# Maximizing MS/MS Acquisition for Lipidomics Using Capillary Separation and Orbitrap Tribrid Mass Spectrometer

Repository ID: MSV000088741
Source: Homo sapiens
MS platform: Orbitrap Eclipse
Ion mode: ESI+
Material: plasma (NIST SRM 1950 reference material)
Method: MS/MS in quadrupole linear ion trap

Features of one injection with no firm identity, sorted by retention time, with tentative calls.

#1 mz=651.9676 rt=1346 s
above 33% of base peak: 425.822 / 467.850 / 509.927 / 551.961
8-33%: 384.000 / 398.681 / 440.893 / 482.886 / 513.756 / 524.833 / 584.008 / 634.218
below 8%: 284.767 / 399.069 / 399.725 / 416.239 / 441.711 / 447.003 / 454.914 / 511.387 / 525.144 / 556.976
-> Reads as inorganic or metal-containing ion.

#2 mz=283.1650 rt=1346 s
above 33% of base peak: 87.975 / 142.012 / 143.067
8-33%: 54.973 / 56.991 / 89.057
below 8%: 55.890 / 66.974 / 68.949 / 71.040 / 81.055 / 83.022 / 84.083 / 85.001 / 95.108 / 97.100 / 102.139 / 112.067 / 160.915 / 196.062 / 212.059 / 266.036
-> Best ion formula, uncertain: C14H23N2O4+. This scan alone may not settle the call. Some main peaks are unassigned, so the spectrum may be mixed.

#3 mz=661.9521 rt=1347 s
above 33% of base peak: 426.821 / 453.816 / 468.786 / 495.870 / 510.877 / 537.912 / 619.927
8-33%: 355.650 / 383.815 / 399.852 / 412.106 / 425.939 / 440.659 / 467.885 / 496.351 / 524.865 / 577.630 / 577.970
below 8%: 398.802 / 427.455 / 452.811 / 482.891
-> Reads as inorganic or metal-containing ion.

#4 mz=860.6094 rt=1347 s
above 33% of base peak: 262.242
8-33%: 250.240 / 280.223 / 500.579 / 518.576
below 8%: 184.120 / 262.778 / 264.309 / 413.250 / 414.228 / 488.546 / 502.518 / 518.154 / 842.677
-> The ion is C46H86NO13+. This scan alone may not settle the call. Some main peaks are unassigned, so the spectrum may be mixed.

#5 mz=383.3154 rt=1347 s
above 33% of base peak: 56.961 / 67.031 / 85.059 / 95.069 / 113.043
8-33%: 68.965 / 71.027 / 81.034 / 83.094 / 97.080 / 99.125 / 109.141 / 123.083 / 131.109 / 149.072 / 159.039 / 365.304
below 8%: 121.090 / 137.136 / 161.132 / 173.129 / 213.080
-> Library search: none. No formula scored well. Losses from the precursor: H2O to 365.304.

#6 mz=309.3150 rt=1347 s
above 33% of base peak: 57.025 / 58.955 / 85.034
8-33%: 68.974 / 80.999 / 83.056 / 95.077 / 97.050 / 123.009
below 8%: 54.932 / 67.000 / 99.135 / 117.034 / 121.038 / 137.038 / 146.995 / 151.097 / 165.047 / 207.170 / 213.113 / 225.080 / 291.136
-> Best ion formula, uncertain: C21H41O+. This scan alone may not settle the call. Some main peaks are unassigned, so the spectrum may be mixed.

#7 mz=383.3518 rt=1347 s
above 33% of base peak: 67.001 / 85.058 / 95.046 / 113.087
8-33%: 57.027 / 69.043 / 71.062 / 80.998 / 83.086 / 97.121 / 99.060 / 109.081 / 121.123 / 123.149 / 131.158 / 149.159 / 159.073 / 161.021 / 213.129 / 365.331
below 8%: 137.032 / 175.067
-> Best ion formula, uncertain: C24H47O3+. This scan alone may not settle the call. Some main peaks are unassigned, so the spectrum may be mixed.

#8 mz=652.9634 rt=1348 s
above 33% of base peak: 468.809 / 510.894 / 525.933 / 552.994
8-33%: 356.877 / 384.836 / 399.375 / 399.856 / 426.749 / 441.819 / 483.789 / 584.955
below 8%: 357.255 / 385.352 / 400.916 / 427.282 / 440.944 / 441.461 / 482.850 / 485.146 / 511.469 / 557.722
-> Reads as inorganic or metal-containing ion.

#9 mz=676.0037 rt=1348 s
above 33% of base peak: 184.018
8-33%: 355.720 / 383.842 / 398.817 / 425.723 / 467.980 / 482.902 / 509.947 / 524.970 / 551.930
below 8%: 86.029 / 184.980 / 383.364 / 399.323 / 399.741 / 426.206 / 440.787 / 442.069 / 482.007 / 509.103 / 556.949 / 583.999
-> Reads as inorganic or metal-containing ion.

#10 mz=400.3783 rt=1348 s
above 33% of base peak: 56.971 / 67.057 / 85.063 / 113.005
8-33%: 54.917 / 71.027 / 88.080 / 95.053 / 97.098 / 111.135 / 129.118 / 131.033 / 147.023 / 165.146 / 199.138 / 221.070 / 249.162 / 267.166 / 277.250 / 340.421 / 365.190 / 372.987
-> Best ion formula, uncertain: C24H50NO3+. Some main peaks are unassigned, so the spectrum may be mixed.

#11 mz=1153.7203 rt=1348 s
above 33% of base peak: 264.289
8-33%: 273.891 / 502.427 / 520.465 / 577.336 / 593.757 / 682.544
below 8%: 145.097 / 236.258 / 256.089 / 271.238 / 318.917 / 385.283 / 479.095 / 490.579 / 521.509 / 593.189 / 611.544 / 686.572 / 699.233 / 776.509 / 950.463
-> The ion is C57H105N2O21+. This scan alone may not settle the call. Some main peaks are unassigned, so the spectrum may be mixed.

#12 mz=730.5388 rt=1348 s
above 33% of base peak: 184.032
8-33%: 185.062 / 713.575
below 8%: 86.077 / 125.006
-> The ion is C40H77NO8P+. This scan alone may not settle the call.

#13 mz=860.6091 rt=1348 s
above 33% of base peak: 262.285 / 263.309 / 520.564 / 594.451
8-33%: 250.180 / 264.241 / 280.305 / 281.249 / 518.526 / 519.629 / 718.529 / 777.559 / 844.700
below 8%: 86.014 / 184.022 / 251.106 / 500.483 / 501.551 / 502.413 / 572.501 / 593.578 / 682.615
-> The ion is C46H86NO13+. This scan alone may not settle the call. Some main peaks are unassigned, so the spectrum may be mixed.

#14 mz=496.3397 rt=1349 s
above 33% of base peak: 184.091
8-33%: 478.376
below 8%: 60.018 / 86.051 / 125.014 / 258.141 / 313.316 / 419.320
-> The ion is C24H51NO7P+. This scan alone may not settle the call. Some main peaks are unassigned, so the spectrum may be mixed.

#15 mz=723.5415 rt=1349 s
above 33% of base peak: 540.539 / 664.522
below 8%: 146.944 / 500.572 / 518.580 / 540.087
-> Tentatively the lipid SM 34:2;O2 (C39H77N2O6P, [M+Na]+). This scan alone may not settle the call.
Peak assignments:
m/z 146.944 CHNaO5P+

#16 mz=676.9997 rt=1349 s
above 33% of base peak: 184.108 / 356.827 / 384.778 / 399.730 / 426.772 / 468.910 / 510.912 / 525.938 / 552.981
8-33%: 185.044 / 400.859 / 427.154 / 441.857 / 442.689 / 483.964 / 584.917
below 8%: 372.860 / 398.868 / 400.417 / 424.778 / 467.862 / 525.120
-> Reads as inorganic or metal-containing ion.

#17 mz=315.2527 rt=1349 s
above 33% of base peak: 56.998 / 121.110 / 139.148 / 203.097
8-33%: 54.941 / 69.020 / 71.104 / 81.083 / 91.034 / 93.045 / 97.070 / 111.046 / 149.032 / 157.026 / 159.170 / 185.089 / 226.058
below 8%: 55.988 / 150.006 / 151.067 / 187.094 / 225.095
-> Best ion formula, uncertain: C18H35O4+. Some main peaks are unassigned, so the spectrum may be mixed.

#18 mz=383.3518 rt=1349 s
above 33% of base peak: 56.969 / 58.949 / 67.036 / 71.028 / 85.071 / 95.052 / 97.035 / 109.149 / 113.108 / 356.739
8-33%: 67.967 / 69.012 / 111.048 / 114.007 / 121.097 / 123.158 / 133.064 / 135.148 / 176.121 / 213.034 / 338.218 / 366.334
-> The ion is C24H47O3+. This scan alone may not settle the call. Some main peaks are unassigned, so the spectrum may be mixed.

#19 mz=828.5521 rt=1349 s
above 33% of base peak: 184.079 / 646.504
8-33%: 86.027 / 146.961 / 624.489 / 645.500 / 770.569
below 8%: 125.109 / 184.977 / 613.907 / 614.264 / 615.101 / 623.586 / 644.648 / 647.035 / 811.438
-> Best ion formula, uncertain: C46H80NNaO8P+. This scan alone may not settle the call.

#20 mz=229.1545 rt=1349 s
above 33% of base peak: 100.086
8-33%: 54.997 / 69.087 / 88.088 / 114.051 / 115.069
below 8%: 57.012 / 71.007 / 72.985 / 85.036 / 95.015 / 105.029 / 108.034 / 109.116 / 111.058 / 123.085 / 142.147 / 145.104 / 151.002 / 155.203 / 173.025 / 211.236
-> Best ion formula, uncertain: C11H21N2O3+. This scan alone may not settle the call. Some main peaks are unassigned, so the spectrum may be mixed.

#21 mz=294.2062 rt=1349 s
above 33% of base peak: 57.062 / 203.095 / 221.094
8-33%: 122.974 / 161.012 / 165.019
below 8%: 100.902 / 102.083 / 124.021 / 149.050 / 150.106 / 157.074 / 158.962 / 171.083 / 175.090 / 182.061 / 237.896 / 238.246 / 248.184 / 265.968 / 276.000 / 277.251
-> Best ion formula, uncertain: C17H28NO3+. Some main peaks are unassigned, so the spectrum may be mixed.

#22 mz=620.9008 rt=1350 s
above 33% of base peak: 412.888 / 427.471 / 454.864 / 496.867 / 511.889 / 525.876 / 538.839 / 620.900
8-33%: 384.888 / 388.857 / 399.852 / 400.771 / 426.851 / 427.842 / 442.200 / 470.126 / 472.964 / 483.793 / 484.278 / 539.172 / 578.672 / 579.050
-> Reads as inorganic or metal-containing ion.
